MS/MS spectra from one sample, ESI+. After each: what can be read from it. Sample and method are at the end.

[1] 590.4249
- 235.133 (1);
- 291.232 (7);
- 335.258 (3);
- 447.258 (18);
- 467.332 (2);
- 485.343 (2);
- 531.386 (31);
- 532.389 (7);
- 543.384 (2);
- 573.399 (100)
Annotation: [M+NH4]+ of C31H56O9; a weak lead is CCCCCCCCCc1ccc(OCCOCCOCCOCCOCCOCCOCCOCCO)cc1 or something close to it. Class: Phenol ethers. A better scan would help confirm this. Confidence 0.51. Retention 9.3 min.
Peak formulas, by exact mass: 573.399 C31H57O9+ (loss of NH3) | 531.386 C29H55O8+ (loss of C2H5NO) | 447.258 C22H39O9+ (loss of C9H21N) | 291.232 C19H31O2+
Structure candidates for C31H56O9 [M+NH4]+, most likely first: CCCCCCCCCc1ccc(OCCOCCOCCOCCOCCOCCOCCOCCO)cc1: 27% | CCCCCCC(C)(C)c1ccc(OCCOCCOCCOCCOCCOCCOCCOCCO)cc1: 18% | something else: 55%

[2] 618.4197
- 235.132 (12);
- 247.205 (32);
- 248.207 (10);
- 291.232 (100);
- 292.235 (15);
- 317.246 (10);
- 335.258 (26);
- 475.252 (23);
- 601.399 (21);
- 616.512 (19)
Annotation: [M+NH4]+ of C32H56O10; a weak lead is CCCCCCCCCc1ccc(OCCOCCOCCOCCOCCOCCOCCOCC(=O)OC)cc1 or something close to it. A better scan would help confirm this. Confidence 0.52. Retention 9.4 min.
Peak formulas, by exact mass: 475.252 C23H39O10+ (loss of C9H21N) | 335.258 C21H35O3+ | 317.246 C21H33O2+ | 291.232 C19H31O2+ | 247.205 C17H27O+ | 235.132 C14H19O3+
Structure candidates for C32H56O10 [M+NH4]+, most likely first: CCCCCCCCCc1ccc(OCCOCCOCCOCCOCCOCCOCCOCC(=O)OC)cc1: 31% | CCCCCCCCCc1ccc(OCCOCCOCCOCCOCCOCCOCCOCCC(=O)O)cc1: 6% | something else: 63%

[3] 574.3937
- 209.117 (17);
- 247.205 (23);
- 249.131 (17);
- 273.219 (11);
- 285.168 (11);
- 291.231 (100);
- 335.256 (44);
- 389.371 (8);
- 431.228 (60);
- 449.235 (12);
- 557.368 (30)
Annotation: [M+NH4]+ of C30H52O9, probably CCCCCCCCCc1ccc(OCCOCCOCCOCCOCCOCCOCCC(=O)O)cc1. Confidence 0.71. Retention 9.4 min.
Peak formulas, by exact mass: 557.368 C30H53O9+ (loss of NH3) | 431.228 C21H35O9+ (loss of C9H21N) | 335.256 C21H35O3+ | 291.231 C19H31O2+ | 285.168 C15H25O5+ | 247.205 C17H27O+ | 209.117 C12H17O3+
Structure candidates for C30H52O9 [M+NH4]+, most likely first: CCCCCCCCCc1ccc(OCCOCCOCCOCCOCCOCCOCCC(=O)O)cc1: 71% | something else: 29%

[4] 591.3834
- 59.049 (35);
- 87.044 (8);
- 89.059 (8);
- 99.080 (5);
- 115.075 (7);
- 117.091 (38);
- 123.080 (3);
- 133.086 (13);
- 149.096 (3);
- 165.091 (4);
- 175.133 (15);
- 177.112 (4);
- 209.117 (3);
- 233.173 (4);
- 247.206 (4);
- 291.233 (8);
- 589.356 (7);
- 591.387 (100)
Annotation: Tentative formulas, best first: C29H55N2O10+ (score 0.16, explains 85%). By mass alone: 123.080 C8H11O+, 117.091 C6H13O2+, 89.059 C4H9O2+, 87.044 C4H7O2+, 59.049 C3H7O+. Retention 9.8 min.

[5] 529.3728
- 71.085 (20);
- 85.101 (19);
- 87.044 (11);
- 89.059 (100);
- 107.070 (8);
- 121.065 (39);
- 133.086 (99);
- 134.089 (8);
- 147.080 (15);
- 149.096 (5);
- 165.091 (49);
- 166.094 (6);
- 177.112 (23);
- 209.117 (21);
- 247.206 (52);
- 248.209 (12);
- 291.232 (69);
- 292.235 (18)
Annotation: Likely formula C29H52O8 ([M+H]+, ion C29H53O8+). Confidence 0.98. Retention 9.3 min.
Peak formulas, by exact mass: 291.232 C19H31O2+ | 247.206 C17H27O+ | 209.117 C12H17O3+ | 165.091 C10H13O2+ | 149.096 C10H13O+ | 147.080 C10H11O+ | 121.065 C8H9O+ | 107.070 C4H11O3+ | 87.044 C4H7O2+ | 85.101 C6H13+ | 71.085 C5H11+
Structure candidates for C29H52O8 [M+H]+, most likely first: CCCCCCCCCc1ccc(OCCOCCOCCOCCOCCOCCOCCO)cc1: 22% | CCCCCCC(C)(C)c1ccc(OCCOCCOCCOCCOCCOCCOCCO)cc1: 15% | something else: 63%

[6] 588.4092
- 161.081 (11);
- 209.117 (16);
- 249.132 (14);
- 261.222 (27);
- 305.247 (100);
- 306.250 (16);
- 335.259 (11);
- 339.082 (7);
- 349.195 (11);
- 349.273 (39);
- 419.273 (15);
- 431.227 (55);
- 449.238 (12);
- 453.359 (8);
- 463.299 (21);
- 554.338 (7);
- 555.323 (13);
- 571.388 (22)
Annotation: Likely formula C31H54O9 ([M+NH4]+, ion C31H58NO9+). A better scan would help confirm this. Confidence 0.93. Retention 9.5 min.
Peak formulas, by exact mass: 431.227 C21H35O9+ (loss of C10H23N) | 349.273 C22H37O3+ | 335.259 C21H35O3+ | 305.247 C20H33O2+ | 261.222 C18H29O+ | 249.132 C11H21O6+ | 209.117 C12H17O3+ | 161.081 C7H13O4+

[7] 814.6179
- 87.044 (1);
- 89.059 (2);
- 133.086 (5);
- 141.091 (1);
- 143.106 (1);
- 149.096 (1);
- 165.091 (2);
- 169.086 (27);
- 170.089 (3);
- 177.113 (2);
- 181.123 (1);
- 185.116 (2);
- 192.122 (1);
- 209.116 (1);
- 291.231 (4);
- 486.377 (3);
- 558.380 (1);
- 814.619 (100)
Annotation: By mass alone: 89.059 C4H9O2+. Retention 9.7 min.

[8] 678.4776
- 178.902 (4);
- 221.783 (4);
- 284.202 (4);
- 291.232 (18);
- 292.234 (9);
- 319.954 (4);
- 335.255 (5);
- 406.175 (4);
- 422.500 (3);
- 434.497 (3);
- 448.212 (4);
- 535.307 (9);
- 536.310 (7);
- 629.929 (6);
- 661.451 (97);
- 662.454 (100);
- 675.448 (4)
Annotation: The ion is C35H68NO11+. A better scan would help confirm this. Confidence 0.97. Retention 9.2 min.
Peak formulas, by exact mass: 661.451 C35H65O11+ (loss of NH3) | 291.232 C19H31O2+

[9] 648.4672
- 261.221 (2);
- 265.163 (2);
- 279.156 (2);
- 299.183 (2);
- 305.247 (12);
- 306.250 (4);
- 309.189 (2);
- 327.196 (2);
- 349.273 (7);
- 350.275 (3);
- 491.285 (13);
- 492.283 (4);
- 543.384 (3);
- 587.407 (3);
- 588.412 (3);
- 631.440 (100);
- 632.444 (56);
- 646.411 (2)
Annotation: Likely formula C34H62O10 ([M+NH4]+, ion C34H66NO10+). Confidence 0.81. Retention 9.3 min.
Peak formulas, by exact mass: 631.440 C34H63O10+ (loss of NH3) | 491.285 C24H43O10+ (loss of C10H23N) | 349.273 C22H37O3+ | 305.247 C20H33O2+
Structure candidates for C34H62O10 [M+NH4]+, most likely first: CCCCCCCCCCc1ccc(OCCOCCOCCOCCOCCOCCOCCOCCOCCO)cc1 (in silico): 16% | CCC(C)(C)c1ccc(OCCOCCOCCOCCOCCOCCOCCOCCOCCO)c(C(C)(C)CC)c1: 7% | something else: 77%

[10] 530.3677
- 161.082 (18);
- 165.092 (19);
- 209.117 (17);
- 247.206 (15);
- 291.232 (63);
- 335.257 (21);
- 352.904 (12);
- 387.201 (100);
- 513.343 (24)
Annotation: [M+NH4]+ of C28H48O8; a weak lead is CCCCCCCCCc1ccc(OCCOCCOCCOCCOCCOCC(=O)OC)cc1 or something close to it. A better scan would help confirm this. Confidence 0.51. Retention 9.5 min.
Peak formulas, by exact mass: 513.343 C28H49O8+ (loss of NH3) | 387.201 C19H31O8+ (loss of C9H21N) | 335.257 C21H35O3+ (loss of C7H17NO5) | 291.232 C19H31O2+ | 247.206 C17H27O+ | 209.117 C12H17O3+
Structure candidates for C28H48O8 [M+NH4]+, most likely first: CCCCCCCCCc1ccc(OCCOCCOCCOCCOCCOCC(=O)OC)cc1: 25% | CCCCCCC(C)(C)c1ccc(OCCOCCOCCOCCOCCOCC(=O)OC)cc1 (in silico): 8% | something else: 67%

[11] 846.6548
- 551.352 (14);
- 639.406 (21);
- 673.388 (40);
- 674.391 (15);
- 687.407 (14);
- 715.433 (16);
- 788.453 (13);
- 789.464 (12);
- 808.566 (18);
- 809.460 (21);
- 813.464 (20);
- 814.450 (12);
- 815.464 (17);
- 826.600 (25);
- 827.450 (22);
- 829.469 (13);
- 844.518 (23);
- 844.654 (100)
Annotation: Best ion formula, uncertain: C43H92NO14+. A better scan would help confirm this. Some main peaks are unassigned, so the spectrum may be mixed. Retention 9.9 min.

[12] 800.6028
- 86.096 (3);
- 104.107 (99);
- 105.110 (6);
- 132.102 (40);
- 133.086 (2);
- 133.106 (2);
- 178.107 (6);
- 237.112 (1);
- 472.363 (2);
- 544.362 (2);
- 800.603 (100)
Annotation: Best ion formula, uncertain: C48H82NO8+. Retention 9.5 min.
Peak formulas, by exact mass: 800.603 C48H82NO8+ (precursor) | 178.107 C7H16NO4+ | 132.102 C6H14NO2+ | 104.107 C5H14NO+

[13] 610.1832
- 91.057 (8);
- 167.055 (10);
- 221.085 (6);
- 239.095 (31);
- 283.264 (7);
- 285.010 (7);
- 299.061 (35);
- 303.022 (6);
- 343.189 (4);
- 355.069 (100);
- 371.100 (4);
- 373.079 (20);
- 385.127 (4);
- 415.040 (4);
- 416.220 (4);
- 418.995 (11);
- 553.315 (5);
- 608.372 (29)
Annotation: Likely siloxane background ion. Confidence 0.95. Retention 9.9 min.

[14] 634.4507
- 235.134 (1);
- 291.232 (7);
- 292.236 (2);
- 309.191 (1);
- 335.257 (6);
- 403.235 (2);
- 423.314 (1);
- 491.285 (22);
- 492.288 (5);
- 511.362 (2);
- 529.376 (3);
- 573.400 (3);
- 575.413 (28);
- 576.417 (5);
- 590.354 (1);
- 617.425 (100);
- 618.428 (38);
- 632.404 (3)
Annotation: [M+NH4]+ of C33H60O10; best candidate, uncertain: Nonoxynol-9, CCCCCCCCCc1ccc(OCCOCCOCCOCCOCCOCCOCCOCCOCCO)cc1. A better scan would help confirm this. Confidence 0.50. Retention 9.3 min.
Peak formulas, by exact mass: 617.425 C33H61O10+ (loss of NH3) | 575.413 C31H59O9+ (loss of C2H5NO) | 491.285 C24H43O10+ (loss of C9H21N) | 335.257 C21H35O3+ | 291.232 C19H31O2+
Structure candidates for C33H60O10 [M+NH4]+, most likely first: Nonoxynol-9, CCCCCCCCCc1ccc(OCCOCCOCCOCCOCCOCCOCCOCCOCCO)cc1: 50% | CCCCCCC(C)(C)c1ccc(OCCOCCOCCOCCOCCOCCOCCOCCOCCO)cc1: 7% | CCC(C)CC(C)(CC)c1ccc(OCCOCCOCCOCCOCCOCCOCCOCCOCCO)cc1: 5% | CCC(C)CCC(CC)c1ccc(OCCOCCOCCOCCOCCOCCOCCOCCOCCO)cc1: 5% | something else: 33%

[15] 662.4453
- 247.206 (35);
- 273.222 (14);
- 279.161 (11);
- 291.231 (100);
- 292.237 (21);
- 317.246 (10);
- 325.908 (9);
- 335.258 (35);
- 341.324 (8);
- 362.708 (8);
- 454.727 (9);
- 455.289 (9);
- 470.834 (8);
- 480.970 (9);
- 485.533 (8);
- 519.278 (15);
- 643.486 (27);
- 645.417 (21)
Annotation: [M+NH4]+ of C34H60O11; a weak lead is CCCCCCCCCc1ccc(OCCOCCOCCOCCOCCOCCOCCOCCOCC(=O)OC)cc1 or something close to it. A better scan would help confirm this. Confidence 0.52. Retention 9.4 min.
Peak formulas, by exact mass: 645.417 C34H61O11+ (loss of NH3) | 519.278 C25H43O11+ (loss of C9H21N) | 335.258 C21H35O3+ | 317.246 C21H33O2+ | 291.231 C19H31O2+ | 279.161 C19H21NO+• | 273.222 C19H29O+ | 247.206 C17H27O+
Structure candidates for C34H60O11 [M+NH4]+, most likely first: CCCCCCCCCc1ccc(OCCOCCOCCOCCOCCOCCOCCOCCOCC(=O)OC)cc1: 36% | CCCCCCCCCc1ccc(OCCOCCOCCOCCOCCOCCOCCOCCOCCC(=O)O)cc1: 5% | something else: 59%

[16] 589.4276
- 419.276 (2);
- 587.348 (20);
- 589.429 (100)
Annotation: Best ion formula, uncertain: C30H62NaO9+. Another ion of the same compound would help confirm this. Retention 9.8 min.

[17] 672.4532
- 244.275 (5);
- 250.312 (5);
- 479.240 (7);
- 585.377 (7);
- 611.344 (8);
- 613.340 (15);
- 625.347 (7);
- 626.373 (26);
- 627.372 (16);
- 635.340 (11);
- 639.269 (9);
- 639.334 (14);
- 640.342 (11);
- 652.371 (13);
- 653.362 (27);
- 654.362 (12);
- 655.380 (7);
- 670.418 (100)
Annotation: Best ion formula, uncertain: C32H66NO13+. A better scan would help confirm this. Some main peaks are unassigned, so the spectrum may be mixed. Retention 9.1 min.

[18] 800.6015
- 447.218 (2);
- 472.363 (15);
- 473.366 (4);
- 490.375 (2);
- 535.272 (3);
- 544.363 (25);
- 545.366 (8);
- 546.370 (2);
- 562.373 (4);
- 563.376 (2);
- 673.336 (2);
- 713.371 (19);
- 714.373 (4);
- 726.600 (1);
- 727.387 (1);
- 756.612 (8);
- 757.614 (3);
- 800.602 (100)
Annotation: Best ion formula, uncertain: C48H82NO8+. Retention 9.4 min.
Peak formulas, by exact mass: 800.602 C48H82NO8+ (precursor) | 756.612 C47H82NO6+ (loss of CO2) | 726.600 C46H80NO5+ (loss of C2H2O3) | 562.373 C32H52NO7+ | 544.363 C32H50NO6+ | 490.375 C26H52NO7+ | 472.363 C26H50NO6+

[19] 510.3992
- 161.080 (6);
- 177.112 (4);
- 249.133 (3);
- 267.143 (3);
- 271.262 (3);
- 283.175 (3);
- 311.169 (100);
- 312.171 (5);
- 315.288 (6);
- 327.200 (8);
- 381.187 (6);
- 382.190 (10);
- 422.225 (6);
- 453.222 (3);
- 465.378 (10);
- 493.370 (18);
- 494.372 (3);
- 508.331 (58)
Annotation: Best ion formula, uncertain: C26H56NO8+. Another ion of the same compound would help confirm this. Confidence 0.59. Retention 9.6 min.
Peak formulas, by exact mass: 493.370 C26H53O8+ (loss of NH3) | 465.378 C25H53O7+ (loss of CH3NO) | 327.200 C14H31O8+ (loss of C12H25N) | 315.288 C19H39O3+ (loss of C7H17NO5) | 311.169 C13H27O8+ (loss of C13H29N) | 161.080 C7H13O4+

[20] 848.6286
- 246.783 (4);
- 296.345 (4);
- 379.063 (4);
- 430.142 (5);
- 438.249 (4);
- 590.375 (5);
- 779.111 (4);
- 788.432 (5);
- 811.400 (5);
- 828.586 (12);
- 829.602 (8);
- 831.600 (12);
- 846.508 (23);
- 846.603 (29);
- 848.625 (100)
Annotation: The ion is C42H90NO15+. A better scan would help confirm this. Retention 9.0 min.

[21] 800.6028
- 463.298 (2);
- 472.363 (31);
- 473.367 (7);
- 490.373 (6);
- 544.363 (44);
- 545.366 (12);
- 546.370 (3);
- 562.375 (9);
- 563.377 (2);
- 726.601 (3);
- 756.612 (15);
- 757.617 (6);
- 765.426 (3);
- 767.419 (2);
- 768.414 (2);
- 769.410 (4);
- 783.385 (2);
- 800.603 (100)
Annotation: Best ion formula, uncertain: C48H82NO8+. Retention 9.5 min.
Peak formulas, by exact mass: 800.603 C48H82NO8+ (precursor) | 756.612 C47H82NO6+ (loss of CO2) | 726.601 C46H80NO5+ (loss of C2H2O3) | 562.375 C32H52NO7+ | 544.363 C32H50NO6+ | 490.373 C26H52NO7+ | 472.363 C26H50NO6+

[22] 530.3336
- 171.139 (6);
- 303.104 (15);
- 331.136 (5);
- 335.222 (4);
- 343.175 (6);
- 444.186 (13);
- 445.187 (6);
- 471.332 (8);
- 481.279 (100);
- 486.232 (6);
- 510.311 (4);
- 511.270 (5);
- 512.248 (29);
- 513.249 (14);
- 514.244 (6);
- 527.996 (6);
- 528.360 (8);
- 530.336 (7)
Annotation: Likely formula C27H44O9 ([M+NH4]+, ion C27H48NO9+). A better scan would help confirm this. Confidence 0.92. Retention 9.0 min.
Peak formulas, by exact mass: 530.336 C27H48NO9+ (precursor) | 481.279 C26H41O8+ (loss of CH7NO) | 471.332 C26H47O7+ (loss of CHNO2) | 343.175 C17H27O7+ (loss of C10H21NO2) | 171.139 C10H19O2+

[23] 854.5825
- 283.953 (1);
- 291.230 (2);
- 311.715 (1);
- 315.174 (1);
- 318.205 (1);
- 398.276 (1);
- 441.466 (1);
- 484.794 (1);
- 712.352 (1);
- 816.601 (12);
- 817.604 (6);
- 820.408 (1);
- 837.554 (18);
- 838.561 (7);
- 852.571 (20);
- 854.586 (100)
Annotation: Best ion formula, uncertain: C43H84NO15+. A better scan would help confirm this. Retention 9.2 min.

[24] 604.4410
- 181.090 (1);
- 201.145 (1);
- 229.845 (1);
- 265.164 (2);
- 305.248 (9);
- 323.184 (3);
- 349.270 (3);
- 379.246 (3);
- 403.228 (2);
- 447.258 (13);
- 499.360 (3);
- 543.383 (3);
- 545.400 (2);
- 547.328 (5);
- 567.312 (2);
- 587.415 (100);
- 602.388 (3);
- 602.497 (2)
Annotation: Best ion formula, uncertain: C32H62NO9+. A better scan would help confirm this. Confidence 0.86. Retention 9.4 min.
Peak formulas, by exact mass: 587.415 C32H59O9+ (loss of NH3) | 447.258 C22H39O9+ (loss of C10H23N) | 305.248 C20H33O2+
Structure candidates for C32H58O9 [M+NH4]+, most likely first: CCCCCCCCCCOCCOCCOCCOCCOCCOCCOCCOCCOc1ccccc1: 12% | something else: 88%

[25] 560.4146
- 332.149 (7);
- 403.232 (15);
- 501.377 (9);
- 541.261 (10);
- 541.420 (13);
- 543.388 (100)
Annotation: Likely formula C30H54O8 ([M+NH4]+, ion C30H58NO8+). A better scan would help confirm this. Confidence 0.92. Retention 9.4 min.
Peak formulas, by exact mass: 543.388 C30H55O8+ (loss of NH3) | 501.377 C28H53O7+ (loss of C2H5NO) | 403.232 C20H35O8+ (loss of C10H23N)

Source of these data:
Sample origin: Ostreopsis
MS platform: LTQ Orbitrap Elite
Preparation in this study: Culture supernatant extracted by solid phase extraction on PPL at pH 2 or pH 8, eluted with methanol; LC-MS/MS on LTQ Orbitrap Elite, HCD 25 fragmentation in some runs.
Study design: Non-targeted LC-MS/MS of the exometabolome of an Ostreopsis dinoflagellate culture. Supernatant was extracted on PPL cartridges at pH 2 and pH 8 and compared with blanks and a palytoxin standard.
Material: culture supernatant
Extract: PPL solid phase extraction at pH 2
Method: HCD 25 fragmentation
Title: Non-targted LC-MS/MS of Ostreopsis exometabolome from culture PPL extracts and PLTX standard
